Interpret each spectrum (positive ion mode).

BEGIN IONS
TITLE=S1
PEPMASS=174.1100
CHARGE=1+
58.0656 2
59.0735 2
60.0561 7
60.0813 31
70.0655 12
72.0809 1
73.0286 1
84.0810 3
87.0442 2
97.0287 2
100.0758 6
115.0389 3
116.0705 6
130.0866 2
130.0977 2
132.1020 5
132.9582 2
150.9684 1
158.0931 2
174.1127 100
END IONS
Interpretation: C8H16NO3+; most likely C8H15NO3 as [M+H]+. No structure assigned. (p = 0.85). RT 0.2 min.
Peaks: 58.0656 C3H8N+ (loss of C5H8O3); 60.0813 C3H10N+ (loss of C5H6O3); 70.0655 C4H8N+ (loss of C4H8O3); 84.0810 C5H10N+ (loss of C3H6O3); 87.0442 C4H7O2+ (loss of C4H9NO); 97.0287 C5H5O2+ (loss of C3H11NO); 100.0758 C5H10NO+ (loss of C3H6O2); 115.0389 C5H7O3+ (loss of C3H9N); 116.0705 C5H10NO2+ (loss of C3H6O); 130.0866 C6H12NO2+ (loss of C2H4O); 132.1020 C6H14NO2+ (loss of C2H2O); 174.1127 precursor

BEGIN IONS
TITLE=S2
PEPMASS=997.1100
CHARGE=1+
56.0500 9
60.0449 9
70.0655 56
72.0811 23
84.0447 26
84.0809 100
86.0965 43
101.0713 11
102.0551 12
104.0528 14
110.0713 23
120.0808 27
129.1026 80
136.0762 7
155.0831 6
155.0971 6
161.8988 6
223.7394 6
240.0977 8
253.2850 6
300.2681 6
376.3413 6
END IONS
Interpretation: Fragments with one fitting formula: 136.0762 C8H10NO+, 129.1026 C6H13N2O+, 120.0808 C8H10N+, 110.0713 C5H8N3+, 102.0551 C4H8NO2+, 101.0713 C4H9N2O+, 86.0965 C5H12N+, 84.0809 C5H10N+, 84.0447 C4H6NO+, 72.0811 C4H10N+, 70.0655 C4H8N+, 60.0449 C2H6NO+, 56.0500 C3H6N+. RT 3.8 min.

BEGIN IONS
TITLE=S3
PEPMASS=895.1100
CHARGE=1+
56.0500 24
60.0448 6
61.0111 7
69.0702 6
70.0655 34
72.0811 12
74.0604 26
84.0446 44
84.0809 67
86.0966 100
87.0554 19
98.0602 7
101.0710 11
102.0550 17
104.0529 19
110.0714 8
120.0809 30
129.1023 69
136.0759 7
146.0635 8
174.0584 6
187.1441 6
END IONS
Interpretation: Fragments with one fitting formula: 136.0759 C8H10NO+, 129.1023 C6H13N2O+, 120.0809 C8H10N+, 110.0714 C5H8N3+, 102.0550 C4H8NO2+, 101.0710 C4H9N2O+, 98.0602 C5H8NO+, 87.0554 C3H7N2O+, 86.0966 C5H12N+, 84.0809 C5H10N+, 84.0446 C4H6NO+, 74.0604 C3H8NO+, 72.0811 C4H10N+, 70.0655 C4H8N+, 69.0702 C5H9+, 60.0448 C2H6NO+, 56.0500 C3H6N+. RT 4.0 min.

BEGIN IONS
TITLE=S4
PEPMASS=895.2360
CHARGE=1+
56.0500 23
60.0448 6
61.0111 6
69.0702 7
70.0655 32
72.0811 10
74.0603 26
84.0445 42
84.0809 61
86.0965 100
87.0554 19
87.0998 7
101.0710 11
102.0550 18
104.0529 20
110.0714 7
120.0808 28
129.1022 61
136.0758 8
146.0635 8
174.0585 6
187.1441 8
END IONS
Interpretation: Fragments with one fitting formula: 136.0758 C8H10NO+, 129.1022 C6H13N2O+, 120.0808 C8H10N+, 110.0714 C5H8N3+, 102.0550 C4H8NO2+, 101.0710 C4H9N2O+, 87.0554 C3H7N2O+, 86.0965 C5H12N+, 84.0809 C5H10N+, 84.0445 C4H6NO+, 74.0603 C3H8NO+, 72.0811 C4H10N+, 70.0655 C4H8N+, 69.0702 C5H9+, 60.0448 C2H6NO+, 56.0500 C3H6N+. RT 4.1 min.

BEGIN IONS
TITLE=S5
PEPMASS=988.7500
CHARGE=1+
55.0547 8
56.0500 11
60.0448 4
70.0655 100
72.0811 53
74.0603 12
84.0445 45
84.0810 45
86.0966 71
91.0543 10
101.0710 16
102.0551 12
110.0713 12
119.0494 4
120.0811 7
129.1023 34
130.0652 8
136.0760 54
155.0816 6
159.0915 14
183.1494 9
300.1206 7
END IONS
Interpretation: Fragments with one fitting formula: 159.0915 C10H11N2+, 155.0816 C7H11N2O2+, 136.0760 C8H10NO+, 130.0652 C9H8N+, 129.1023 C6H13N2O+, 120.0811 C8H10N+, 110.0713 C5H8N3+, 102.0551 C4H8NO2+, 101.0710 C4H9N2O+, 91.0543 C7H7+, 86.0966 C5H12N+, 84.0810 C5H10N+, 84.0445 C4H6NO+, 74.0603 C3H8NO+, 72.0811 C4H10N+, 70.0655 C4H8N+, 56.0500 C3H6N+, 55.0547 C4H7+. RT 4.2 min.

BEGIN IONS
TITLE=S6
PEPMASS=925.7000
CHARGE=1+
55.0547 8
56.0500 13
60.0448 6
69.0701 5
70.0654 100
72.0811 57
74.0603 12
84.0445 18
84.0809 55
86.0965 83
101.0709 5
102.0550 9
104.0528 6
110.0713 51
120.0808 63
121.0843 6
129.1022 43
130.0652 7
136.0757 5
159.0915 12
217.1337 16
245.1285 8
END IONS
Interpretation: Fragments with one fitting formula: 159.0915 C10H11N2+, 136.0757 C8H10NO+, 130.0652 C9H8N+, 129.1022 C6H13N2O+, 120.0808 C8H10N+, 110.0713 C5H8N3+, 102.0550 C4H8NO2+, 101.0709 C4H9N2O+, 86.0965 C5H12N+, 84.0809 C5H10N+, 84.0445 C4H6NO+, 74.0603 C3H8NO+, 72.0811 C4H10N+, 70.0654 C4H8N+, 60.0448 C2H6NO+, 56.0500 C3H6N+, 55.0547 C4H7+. RT 4.5 min.

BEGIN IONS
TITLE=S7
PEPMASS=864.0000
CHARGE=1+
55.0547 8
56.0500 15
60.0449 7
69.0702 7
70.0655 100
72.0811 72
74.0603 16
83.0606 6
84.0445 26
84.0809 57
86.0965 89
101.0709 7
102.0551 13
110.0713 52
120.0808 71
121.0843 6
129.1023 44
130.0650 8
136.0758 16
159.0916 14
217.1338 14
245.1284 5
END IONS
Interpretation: Fragments with one fitting formula: 159.0916 C10H11N2+, 136.0758 C8H10NO+, 130.0650 C9H8N+, 129.1023 C6H13N2O+, 120.0808 C8H10N+, 110.0713 C5H8N3+, 102.0551 C4H8NO2+, 101.0709 C4H9N2O+, 86.0965 C5H12N+, 84.0809 C5H10N+, 84.0445 C4H6NO+, 83.0606 C4H7N2+, 74.0603 C3H8NO+, 72.0811 C4H10N+, 70.0655 C4H8N+, 69.0702 C5H9+, 60.0449 C2H6NO+, 56.0500 C3H6N+, 55.0547 C4H7+. RT 4.6 min.

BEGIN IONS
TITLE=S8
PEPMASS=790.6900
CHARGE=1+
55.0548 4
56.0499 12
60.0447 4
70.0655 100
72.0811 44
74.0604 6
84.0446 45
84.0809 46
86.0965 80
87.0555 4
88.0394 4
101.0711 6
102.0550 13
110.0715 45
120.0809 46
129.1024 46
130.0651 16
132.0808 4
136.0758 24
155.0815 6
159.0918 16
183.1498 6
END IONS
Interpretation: Fragments with one fitting formula: 159.0918 C10H11N2+, 155.0815 C7H11N2O2+, 136.0758 C8H10NO+, 130.0651 C9H8N+, 129.1024 C6H13N2O+, 120.0809 C8H10N+, 110.0715 C5H8N3+, 102.0550 C4H8NO2+, 101.0711 C4H9N2O+, 86.0965 C5H12N+, 84.0809 C5H10N+, 84.0446 C4H6NO+, 74.0604 C3H8NO+, 72.0811 C4H10N+, 70.0655 C4H8N+, 56.0499 C3H6N+. RT 4.6 min.

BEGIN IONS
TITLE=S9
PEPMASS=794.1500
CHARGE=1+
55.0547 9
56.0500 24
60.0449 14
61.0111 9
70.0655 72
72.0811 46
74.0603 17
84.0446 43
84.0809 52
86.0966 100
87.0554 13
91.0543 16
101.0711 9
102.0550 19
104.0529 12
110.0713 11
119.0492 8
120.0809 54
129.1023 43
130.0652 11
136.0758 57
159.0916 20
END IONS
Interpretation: Fragments with one fitting formula: 159.0916 C10H11N2+, 136.0758 C8H10NO+, 130.0652 C9H8N+, 129.1023 C6H13N2O+, 120.0809 C8H10N+, 110.0713 C5H8N3+, 102.0550 C4H8NO2+, 101.0711 C4H9N2O+, 91.0543 C7H7+, 87.0554 C3H7N2O+, 86.0966 C5H12N+, 84.0809 C5H10N+, 84.0446 C4H6NO+, 74.0603 C3H8NO+, 72.0811 C4H10N+, 70.0655 C4H8N+, 60.0449 C2H6NO+, 56.0500 C3H6N+, 55.0547 C4H7+. RT 4.7 min.

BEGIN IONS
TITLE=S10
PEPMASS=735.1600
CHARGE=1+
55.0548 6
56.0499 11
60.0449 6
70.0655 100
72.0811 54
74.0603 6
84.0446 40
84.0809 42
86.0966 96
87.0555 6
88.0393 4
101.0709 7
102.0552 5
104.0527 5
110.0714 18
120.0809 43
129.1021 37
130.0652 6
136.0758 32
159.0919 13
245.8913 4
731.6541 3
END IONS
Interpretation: Fragments with one fitting formula: 159.0919 C10H11N2+, 136.0758 C8H10NO+, 130.0652 C9H8N+, 129.1021 C6H13N2O+, 120.0809 C8H10N+, 110.0714 C5H8N3+, 102.0552 C4H8NO2+, 101.0709 C4H9N2O+, 87.0555 C3H7N2O+, 86.0966 C5H12N+, 84.0809 C5H10N+, 84.0446 C4H6NO+, 74.0603 C3H8NO+, 72.0811 C4H10N+, 70.0655 C4H8N+, 60.0449 C2H6NO+, 56.0499 C3H6N+, 55.0548 C4H7+. Ranked ion formulas (unconfirmed): C23H36N4O21P+ (97% of fragment height). RT 4.8 min.

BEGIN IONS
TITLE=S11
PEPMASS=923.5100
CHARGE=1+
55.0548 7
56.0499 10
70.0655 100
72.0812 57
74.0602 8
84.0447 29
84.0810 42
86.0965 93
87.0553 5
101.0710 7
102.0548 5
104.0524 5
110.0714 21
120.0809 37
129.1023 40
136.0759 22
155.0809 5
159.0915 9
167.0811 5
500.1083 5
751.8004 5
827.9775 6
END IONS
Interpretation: Fragments with one fitting formula: 159.0915 C10H11N2+, 136.0759 C8H10NO+, 129.1023 C6H13N2O+, 120.0809 C8H10N+, 110.0714 C5H8N3+, 101.0710 C4H9N2O+, 87.0553 C3H7N2O+, 86.0965 C5H12N+, 84.0810 C5H10N+, 84.0447 C4H6NO+, 74.0602 C3H8NO+, 72.0812 C4H10N+, 70.0655 C4H8N+, 56.0499 C3H6N+, 55.0548 C4H7+. RT 4.9 min.

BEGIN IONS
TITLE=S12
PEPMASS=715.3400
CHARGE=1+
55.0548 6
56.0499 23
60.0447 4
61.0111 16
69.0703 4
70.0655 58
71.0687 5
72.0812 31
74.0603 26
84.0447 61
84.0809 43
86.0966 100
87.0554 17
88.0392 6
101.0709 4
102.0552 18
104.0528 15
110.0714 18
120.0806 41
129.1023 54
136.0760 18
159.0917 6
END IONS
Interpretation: Fragments with one fitting formula: 159.0917 C10H11N2+, 136.0760 C8H10NO+, 129.1023 C6H13N2O+, 120.0806 C8H10N+, 110.0714 C5H8N3+, 102.0552 C4H8NO2+, 88.0392 C3H6NO2+, 87.0554 C3H7N2O+, 86.0966 C5H12N+, 84.0809 C5H10N+, 84.0447 C4H6NO+, 74.0603 C3H8NO+, 72.0812 C4H10N+, 70.0655 C4H8N+, 56.0499 C3H6N+, 55.0548 C4H7+. RT 5.0 min.

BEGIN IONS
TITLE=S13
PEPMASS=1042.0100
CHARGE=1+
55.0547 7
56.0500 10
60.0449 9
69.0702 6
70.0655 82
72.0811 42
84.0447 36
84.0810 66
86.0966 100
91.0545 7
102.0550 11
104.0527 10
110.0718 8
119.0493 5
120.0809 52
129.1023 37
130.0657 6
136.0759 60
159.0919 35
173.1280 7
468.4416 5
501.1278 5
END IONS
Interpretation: Fragments with one fitting formula: 159.0919 C10H11N2+, 136.0759 C8H10NO+, 130.0657 C9H8N+, 129.1023 C6H13N2O+, 120.0809 C8H10N+, 110.0718 C5H8N3+, 102.0550 C4H8NO2+, 91.0545 C7H7+, 86.0966 C5H12N+, 84.0810 C5H10N+, 84.0447 C4H6NO+, 72.0811 C4H10N+, 70.0655 C4H8N+, 69.0702 C5H9+, 60.0449 C2H6NO+, 56.0500 C3H6N+, 55.0547 C4H7+. RT 5.0 min.

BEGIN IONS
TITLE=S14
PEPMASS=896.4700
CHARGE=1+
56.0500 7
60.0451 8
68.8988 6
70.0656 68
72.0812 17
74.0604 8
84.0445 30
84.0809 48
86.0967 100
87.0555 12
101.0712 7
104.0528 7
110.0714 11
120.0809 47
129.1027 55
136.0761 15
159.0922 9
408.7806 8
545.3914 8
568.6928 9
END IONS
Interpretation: Fragments with one fitting formula: 159.0922 C10H11N2+, 136.0761 C8H10NO+, 129.1027 C6H13N2O+, 120.0809 C8H10N+, 110.0714 C5H8N3+, 101.0712 C4H9N2O+, 87.0555 C3H7N2O+, 86.0967 C5H12N+, 84.0809 C5H10N+, 84.0445 C4H6NO+, 74.0604 C3H8NO+, 72.0812 C4H10N+, 70.0656 C4H8N+, 56.0500 C3H6N+. RT 5.4 min.

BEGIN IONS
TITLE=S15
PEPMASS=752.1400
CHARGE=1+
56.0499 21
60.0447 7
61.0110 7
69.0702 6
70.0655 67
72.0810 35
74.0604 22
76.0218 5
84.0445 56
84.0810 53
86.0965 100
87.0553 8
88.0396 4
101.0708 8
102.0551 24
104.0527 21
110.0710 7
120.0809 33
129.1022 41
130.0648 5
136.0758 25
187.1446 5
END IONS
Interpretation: Fragments with one fitting formula: 136.0758 C8H10NO+, 129.1022 C6H13N2O+, 120.0809 C8H10N+, 110.0710 C5H8N3+, 102.0551 C4H8NO2+, 101.0708 C4H9N2O+, 87.0553 C3H7N2O+, 86.0965 C5H12N+, 84.0810 C5H10N+, 84.0445 C4H6NO+, 74.0604 C3H8NO+, 72.0810 C4H10N+, 70.0655 C4H8N+, 69.0702 C5H9+, 60.0447 C2H6NO+, 56.0499 C3H6N+. RT 5.6 min.

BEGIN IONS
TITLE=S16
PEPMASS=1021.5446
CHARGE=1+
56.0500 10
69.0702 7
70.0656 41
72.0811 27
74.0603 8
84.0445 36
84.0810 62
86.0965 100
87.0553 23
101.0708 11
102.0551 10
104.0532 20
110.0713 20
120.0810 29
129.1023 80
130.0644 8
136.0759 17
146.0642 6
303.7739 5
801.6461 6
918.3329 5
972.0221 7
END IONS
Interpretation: Fragments with one fitting formula: 136.0759 C8H10NO+, 129.1023 C6H13N2O+, 120.0810 C8H10N+, 110.0713 C5H8N3+, 102.0551 C4H8NO2+, 101.0708 C4H9N2O+, 87.0553 C3H7N2O+, 86.0965 C5H12N+, 84.0810 C5H10N+, 84.0445 C4H6NO+, 74.0603 C3H8NO+, 72.0811 C4H10N+, 70.0656 C4H8N+, 69.0702 C5H9+, 56.0500 C3H6N+. RT 5.6 min.

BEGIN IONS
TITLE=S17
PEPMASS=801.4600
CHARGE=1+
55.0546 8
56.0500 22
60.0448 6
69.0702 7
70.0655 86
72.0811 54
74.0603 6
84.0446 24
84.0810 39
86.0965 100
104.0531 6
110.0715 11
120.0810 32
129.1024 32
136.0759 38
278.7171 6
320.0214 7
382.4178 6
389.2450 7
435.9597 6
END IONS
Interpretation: Fragments with one fitting formula: 136.0759 C8H10NO+, 129.1024 C6H13N2O+, 120.0810 C8H10N+, 110.0715 C5H8N3+, 86.0965 C5H12N+, 84.0810 C5H10N+, 84.0446 C4H6NO+, 74.0603 C3H8NO+, 72.0811 C4H10N+, 70.0655 C4H8N+, 69.0702 C5H9+, 60.0448 C2H6NO+, 56.0500 C3H6N+, 55.0546 C4H7+. RT 5.6 min.

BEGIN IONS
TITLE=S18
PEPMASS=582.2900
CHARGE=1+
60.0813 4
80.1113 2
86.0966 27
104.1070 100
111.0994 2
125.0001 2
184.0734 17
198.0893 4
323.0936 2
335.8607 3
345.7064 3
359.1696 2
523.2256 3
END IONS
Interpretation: Fragments with one fitting formula: 104.1070 C5H14NO+, 86.0966 C5H12N+. Ranked ion formulas (unconfirmed): C29H44NO11+ (69% of fragment height). RT 6.0 min.

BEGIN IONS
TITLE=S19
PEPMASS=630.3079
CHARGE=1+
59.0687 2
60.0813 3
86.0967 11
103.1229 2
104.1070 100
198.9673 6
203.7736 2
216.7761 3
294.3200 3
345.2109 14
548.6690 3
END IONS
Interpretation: Fragments with one fitting formula: 104.1070 C5H14NO+, 86.0967 C5H12N+. RT 6.3 min.

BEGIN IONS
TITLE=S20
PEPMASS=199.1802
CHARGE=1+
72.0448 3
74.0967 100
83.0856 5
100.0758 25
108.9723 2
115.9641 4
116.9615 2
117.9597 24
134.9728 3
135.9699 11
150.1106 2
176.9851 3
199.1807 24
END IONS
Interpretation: C11H23N2O+; most likely C11H22N2O as [M+H]+. No structure assigned. (p = 0.75). RT 8.0 min.
Structure candidates for C11H22N2O [M+H]+, most likely first: 3-cyclohexyl-1,1-diethylurea, CCN(CC)C(=O)NC1CCCCC1, p=0.49; something else, p=0.51
Peaks: 74.0967 C4H12N+ (loss of C7H11NO); 83.0856 C6H11+ (loss of C5H12N2O); 100.0758 C5H10NO+ (loss of C6H13N); 199.1807 precursor

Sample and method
Organism: Mus musculus
Mass spectrometer: Q Exactive
Material: liver
Method: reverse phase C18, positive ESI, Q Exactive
Extract: methanol-water (1:1)
Dataset: ABX 3D Mouse Plates 1-16
Repository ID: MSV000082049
